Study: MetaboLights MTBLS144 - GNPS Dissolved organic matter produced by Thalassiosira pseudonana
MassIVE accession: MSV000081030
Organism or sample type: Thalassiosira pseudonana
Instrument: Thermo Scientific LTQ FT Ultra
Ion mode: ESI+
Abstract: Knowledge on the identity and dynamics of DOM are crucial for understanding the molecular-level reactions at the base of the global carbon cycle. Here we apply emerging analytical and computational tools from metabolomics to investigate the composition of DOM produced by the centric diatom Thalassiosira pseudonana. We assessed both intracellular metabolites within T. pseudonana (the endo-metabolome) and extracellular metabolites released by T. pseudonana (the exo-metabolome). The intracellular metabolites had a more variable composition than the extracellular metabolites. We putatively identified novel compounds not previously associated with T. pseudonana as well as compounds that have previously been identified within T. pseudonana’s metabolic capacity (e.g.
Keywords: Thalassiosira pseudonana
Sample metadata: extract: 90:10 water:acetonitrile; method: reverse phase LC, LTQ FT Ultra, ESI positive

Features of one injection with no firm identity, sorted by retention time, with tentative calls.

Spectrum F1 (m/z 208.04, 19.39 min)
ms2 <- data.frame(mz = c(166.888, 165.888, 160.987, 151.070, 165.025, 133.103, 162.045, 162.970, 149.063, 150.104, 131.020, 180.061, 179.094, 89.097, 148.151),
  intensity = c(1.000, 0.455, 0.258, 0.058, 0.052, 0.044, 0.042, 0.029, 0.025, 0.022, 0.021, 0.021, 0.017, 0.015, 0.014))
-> Likely inorganic or metal-containing ion. A better scan would help confirm this. Estimated probability 0.70.

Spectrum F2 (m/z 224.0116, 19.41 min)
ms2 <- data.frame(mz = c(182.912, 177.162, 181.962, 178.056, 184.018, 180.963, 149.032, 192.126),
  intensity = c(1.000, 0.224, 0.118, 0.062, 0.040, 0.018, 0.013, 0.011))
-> Likely inorganic or metal-containing ion. A better scan would help confirm this. Estimated probability 0.78.

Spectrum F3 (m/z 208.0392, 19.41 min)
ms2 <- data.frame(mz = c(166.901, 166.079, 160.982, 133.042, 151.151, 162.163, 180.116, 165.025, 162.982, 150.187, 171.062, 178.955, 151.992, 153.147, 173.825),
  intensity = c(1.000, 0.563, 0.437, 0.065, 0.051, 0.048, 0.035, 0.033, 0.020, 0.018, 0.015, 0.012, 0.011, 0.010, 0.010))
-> Likely inorganic or metal-containing ion. A better scan would help confirm this. Estimated probability 0.74.

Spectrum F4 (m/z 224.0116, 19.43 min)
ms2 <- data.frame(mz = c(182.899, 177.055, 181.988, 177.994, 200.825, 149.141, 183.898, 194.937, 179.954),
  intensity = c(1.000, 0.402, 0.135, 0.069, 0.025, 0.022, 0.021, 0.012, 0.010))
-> Likely inorganic or metal-containing ion. Estimated probability 0.65.

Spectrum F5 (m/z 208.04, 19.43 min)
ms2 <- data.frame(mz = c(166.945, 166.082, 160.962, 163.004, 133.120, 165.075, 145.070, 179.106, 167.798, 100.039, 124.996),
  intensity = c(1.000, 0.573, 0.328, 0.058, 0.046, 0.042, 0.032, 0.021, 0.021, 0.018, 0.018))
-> Likely inorganic or metal-containing ion. A better scan would help confirm this. Estimated probability 0.74.

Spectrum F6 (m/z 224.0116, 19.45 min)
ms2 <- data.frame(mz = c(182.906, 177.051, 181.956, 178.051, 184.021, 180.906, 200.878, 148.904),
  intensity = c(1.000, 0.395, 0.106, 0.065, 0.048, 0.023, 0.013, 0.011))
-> Likely inorganic or metal-containing ion. A better scan would help confirm this. Estimated probability 0.77.

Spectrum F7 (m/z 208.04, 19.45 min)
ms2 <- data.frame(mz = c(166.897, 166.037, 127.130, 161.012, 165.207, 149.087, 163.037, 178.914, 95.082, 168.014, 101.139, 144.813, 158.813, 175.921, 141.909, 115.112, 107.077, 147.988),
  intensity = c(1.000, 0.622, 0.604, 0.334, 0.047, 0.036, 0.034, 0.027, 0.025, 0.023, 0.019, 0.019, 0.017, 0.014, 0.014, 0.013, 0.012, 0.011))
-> Likely inorganic or metal-containing ion. A better scan would help confirm this. Estimated probability 0.78.

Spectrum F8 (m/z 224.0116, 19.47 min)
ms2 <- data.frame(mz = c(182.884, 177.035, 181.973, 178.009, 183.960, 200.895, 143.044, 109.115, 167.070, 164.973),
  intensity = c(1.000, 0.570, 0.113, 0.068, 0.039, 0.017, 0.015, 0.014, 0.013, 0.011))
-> Likely inorganic or metal-containing ion. A better scan would help confirm this. Estimated probability 0.57.

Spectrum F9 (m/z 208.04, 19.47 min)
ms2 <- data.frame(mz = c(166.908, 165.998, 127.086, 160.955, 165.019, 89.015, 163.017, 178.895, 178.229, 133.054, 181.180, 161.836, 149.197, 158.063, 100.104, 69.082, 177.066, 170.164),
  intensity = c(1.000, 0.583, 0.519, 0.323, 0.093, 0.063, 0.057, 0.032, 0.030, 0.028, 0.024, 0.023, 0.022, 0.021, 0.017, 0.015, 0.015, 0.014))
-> Likely inorganic or metal-containing ion. A better scan would help confirm this. Estimated probability 0.75.

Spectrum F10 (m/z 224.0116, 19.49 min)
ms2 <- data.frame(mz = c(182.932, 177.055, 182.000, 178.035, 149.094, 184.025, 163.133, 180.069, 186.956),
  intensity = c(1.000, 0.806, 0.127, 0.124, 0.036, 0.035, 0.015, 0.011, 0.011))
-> Likely inorganic or metal-containing ion. A better scan would help confirm this. Estimated probability 0.66.

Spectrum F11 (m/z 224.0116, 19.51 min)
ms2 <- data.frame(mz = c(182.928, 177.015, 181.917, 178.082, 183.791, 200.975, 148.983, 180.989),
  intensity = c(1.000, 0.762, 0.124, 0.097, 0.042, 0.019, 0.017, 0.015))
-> Likely inorganic or metal-containing ion. A better scan would help confirm this. Estimated probability 0.62.

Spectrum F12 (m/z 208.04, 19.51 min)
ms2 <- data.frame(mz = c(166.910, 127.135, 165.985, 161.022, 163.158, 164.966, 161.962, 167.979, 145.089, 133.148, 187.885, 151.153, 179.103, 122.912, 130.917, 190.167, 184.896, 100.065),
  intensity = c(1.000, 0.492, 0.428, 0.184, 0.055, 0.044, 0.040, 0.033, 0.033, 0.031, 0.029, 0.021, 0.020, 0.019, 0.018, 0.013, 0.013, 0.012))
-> Likely inorganic or metal-containing ion. A better scan would help confirm this. Estimated probability 0.76.

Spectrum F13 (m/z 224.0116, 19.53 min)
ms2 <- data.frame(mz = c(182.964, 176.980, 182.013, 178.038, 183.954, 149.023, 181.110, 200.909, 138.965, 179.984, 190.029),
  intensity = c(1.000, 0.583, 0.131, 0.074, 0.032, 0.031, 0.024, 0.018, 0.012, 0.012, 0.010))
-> Likely inorganic or metal-containing ion. Estimated probability 0.65.

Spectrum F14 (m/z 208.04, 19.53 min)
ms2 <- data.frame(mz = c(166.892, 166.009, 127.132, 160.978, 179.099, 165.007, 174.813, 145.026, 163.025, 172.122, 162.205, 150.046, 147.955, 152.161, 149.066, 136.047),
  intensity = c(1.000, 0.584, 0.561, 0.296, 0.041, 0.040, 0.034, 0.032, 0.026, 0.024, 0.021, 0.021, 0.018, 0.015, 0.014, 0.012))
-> Likely inorganic or metal-containing ion. A better scan would help confirm this. Estimated probability 0.78.

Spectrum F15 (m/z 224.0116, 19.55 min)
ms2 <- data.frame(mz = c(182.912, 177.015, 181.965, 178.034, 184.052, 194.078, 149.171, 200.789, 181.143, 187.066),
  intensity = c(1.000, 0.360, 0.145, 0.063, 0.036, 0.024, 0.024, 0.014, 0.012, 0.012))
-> Likely inorganic or metal-containing ion. A better scan would help confirm this. Estimated probability 0.72.

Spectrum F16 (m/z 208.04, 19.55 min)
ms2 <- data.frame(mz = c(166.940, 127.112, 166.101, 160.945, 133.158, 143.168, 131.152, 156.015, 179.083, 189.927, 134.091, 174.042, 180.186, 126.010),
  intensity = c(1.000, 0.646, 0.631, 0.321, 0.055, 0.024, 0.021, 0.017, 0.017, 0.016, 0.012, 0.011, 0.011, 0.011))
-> Likely inorganic or metal-containing ion. A better scan would help confirm this. Estimated probability 0.78.

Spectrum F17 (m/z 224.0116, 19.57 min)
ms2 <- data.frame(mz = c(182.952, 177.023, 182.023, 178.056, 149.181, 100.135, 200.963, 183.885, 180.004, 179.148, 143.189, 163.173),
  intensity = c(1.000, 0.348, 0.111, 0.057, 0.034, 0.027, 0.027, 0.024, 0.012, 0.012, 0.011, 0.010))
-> Likely inorganic or metal-containing ion. A better scan would help confirm this. Estimated probability 0.78.

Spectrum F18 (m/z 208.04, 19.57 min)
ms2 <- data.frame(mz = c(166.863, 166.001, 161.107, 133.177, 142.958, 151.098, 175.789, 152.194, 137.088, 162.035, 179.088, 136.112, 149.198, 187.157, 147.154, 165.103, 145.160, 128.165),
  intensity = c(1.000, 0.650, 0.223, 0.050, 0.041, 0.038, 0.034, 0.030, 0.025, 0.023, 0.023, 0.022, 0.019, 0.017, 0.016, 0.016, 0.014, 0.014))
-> Likely inorganic or metal-containing ion. A better scan would help confirm this. Estimated probability 0.76.

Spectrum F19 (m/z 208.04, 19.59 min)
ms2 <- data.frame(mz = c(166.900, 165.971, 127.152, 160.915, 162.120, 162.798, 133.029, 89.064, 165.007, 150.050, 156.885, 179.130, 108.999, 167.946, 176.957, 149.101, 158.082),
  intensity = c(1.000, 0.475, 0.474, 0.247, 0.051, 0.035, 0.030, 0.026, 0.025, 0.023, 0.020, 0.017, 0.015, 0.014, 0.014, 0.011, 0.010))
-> Likely inorganic or metal-containing ion. A better scan would help confirm this. Estimated probability 0.78.

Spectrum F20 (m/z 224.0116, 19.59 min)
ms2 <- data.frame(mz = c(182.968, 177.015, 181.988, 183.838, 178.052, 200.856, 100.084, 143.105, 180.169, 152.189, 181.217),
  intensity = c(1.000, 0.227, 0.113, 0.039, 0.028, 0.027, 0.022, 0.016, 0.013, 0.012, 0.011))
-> Likely inorganic or metal-containing ion. A better scan would help confirm this. Estimated probability 0.78.

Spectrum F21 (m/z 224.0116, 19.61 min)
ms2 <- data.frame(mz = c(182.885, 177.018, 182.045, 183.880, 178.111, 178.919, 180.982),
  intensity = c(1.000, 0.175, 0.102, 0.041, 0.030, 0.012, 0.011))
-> Likely inorganic or metal-containing ion. A better scan would help confirm this. Estimated probability 0.77.

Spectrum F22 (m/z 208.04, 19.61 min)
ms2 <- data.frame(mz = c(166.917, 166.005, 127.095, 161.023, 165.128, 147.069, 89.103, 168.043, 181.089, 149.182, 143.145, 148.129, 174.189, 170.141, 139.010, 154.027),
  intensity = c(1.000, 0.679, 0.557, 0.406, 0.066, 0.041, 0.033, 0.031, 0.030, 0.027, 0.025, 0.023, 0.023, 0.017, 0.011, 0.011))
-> Likely inorganic or metal-containing ion. A better scan would help confirm this. Estimated probability 0.67.

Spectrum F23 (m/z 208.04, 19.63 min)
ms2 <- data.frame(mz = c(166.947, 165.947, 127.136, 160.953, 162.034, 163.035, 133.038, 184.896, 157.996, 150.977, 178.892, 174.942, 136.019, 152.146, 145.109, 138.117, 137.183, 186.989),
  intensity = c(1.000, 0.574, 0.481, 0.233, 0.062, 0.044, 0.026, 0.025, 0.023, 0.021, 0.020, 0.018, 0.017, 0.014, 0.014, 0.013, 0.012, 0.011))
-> Likely inorganic or metal-containing ion. A better scan would help confirm this. Estimated probability 0.75.

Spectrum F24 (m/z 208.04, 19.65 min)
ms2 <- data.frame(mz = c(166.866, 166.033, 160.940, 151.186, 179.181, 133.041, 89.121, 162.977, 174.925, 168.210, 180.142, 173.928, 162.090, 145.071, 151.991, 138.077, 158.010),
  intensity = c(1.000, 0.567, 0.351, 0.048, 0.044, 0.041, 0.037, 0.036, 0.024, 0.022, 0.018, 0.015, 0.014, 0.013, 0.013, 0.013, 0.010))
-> Likely inorganic or metal-containing ion. A better scan would help confirm this. Estimated probability 0.78.

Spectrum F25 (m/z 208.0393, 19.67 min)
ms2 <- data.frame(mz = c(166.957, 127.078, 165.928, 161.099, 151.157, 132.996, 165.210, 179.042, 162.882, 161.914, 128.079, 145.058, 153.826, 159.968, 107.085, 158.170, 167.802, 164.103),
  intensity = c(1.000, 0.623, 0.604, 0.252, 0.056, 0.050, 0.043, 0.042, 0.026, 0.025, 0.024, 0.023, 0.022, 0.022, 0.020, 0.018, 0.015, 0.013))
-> Likely inorganic or metal-containing ion. Estimated probability 0.80.
